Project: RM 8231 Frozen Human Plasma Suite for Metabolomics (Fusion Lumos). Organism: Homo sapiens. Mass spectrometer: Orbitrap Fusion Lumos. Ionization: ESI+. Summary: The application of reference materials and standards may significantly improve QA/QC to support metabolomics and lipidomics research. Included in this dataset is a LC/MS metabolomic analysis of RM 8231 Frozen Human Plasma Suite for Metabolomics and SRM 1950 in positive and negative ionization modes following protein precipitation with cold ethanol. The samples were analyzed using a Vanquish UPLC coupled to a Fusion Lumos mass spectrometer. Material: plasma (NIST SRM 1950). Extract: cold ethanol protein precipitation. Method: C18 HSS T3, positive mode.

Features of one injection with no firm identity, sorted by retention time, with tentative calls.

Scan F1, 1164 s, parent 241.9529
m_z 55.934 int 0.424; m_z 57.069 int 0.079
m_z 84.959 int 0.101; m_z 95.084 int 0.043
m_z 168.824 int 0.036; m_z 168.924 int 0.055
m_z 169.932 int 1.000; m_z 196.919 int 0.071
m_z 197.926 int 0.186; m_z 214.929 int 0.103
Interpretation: Reads as inorganic or metal-containing ion. Confidence 0.80.

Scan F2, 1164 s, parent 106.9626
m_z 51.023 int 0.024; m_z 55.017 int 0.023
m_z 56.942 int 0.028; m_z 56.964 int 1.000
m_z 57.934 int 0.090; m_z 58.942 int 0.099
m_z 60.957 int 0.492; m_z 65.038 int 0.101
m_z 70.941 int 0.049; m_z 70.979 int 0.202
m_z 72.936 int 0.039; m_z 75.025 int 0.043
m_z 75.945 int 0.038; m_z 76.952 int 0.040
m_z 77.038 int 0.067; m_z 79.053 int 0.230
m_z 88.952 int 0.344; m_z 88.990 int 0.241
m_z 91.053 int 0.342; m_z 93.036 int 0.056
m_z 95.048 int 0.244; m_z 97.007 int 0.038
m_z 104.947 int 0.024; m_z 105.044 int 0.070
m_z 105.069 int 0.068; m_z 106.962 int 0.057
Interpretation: Neutral losses: H2O to 88.952, CH2O2 to 60.957. No formula scored well. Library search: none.

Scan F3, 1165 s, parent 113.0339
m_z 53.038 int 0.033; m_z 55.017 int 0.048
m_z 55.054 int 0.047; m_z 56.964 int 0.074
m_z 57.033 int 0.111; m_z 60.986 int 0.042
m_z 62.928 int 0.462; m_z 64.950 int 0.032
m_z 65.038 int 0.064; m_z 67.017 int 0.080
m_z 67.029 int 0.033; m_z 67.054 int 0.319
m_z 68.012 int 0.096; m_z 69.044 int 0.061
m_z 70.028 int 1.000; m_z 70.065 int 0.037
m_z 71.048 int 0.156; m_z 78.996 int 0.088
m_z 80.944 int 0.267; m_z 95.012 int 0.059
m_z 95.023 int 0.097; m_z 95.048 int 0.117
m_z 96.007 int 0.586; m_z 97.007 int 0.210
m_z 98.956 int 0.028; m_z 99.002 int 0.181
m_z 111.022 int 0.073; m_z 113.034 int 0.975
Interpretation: [M+H]+ of C4H4N2O2; probably Uracil, O=c1cc[nH]c(=O)[nH]1 or a near isomer.

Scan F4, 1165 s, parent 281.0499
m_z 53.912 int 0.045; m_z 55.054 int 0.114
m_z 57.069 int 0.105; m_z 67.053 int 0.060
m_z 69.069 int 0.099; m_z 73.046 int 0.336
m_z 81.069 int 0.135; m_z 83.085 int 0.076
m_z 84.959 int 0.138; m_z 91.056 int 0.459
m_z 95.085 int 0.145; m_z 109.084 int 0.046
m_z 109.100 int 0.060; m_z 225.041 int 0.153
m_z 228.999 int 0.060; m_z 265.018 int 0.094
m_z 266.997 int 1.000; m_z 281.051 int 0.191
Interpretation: Reads as siloxane background ion. Confidence 0.95.

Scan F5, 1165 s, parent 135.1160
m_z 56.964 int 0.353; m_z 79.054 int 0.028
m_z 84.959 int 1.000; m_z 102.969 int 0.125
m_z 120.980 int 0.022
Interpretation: Ion formula probably C10H15+. Another ion of the same compound would help confirm this. Much of the strong signal is not assigned to this ion.

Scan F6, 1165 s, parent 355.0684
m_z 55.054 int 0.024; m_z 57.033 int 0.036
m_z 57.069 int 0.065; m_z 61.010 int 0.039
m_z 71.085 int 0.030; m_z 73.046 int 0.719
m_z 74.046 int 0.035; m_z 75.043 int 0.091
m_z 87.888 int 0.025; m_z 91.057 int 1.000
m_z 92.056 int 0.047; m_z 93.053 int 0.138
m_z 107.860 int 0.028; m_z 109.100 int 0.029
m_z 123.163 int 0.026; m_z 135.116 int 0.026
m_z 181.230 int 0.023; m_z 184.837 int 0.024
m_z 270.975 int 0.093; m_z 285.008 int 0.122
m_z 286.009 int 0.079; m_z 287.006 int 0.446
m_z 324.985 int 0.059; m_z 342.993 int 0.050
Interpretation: Neutral losses: C5H8 to 287.006. Fragments with one fitting formula: 93.053 C3H9O3+, 57.069 C4H9+. No formula scored well. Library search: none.

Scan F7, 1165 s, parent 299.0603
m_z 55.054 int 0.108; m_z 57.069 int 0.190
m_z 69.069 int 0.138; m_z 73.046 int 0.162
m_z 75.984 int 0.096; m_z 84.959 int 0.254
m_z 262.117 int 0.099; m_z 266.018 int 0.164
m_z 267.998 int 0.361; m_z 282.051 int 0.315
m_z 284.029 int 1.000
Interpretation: Fragments with one fitting formula: 69.069 C5H9+, 57.069 C4H9+, 55.054 C4H7+. No formula scored well. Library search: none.

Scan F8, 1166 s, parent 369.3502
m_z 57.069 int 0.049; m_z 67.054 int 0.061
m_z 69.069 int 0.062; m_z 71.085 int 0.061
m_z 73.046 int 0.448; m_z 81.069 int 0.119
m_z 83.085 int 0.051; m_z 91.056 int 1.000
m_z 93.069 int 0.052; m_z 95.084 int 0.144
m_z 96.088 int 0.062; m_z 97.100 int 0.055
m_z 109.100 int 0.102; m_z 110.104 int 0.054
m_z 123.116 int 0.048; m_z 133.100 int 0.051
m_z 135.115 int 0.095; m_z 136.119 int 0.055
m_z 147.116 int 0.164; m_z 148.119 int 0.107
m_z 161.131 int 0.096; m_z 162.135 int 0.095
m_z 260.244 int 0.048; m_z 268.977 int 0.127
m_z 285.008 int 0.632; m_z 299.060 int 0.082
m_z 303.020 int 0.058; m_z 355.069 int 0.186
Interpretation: Ion formula C27H45+; adduct and structure open. This scan alone may not settle the call. Much of the strong signal is not assigned to this ion.
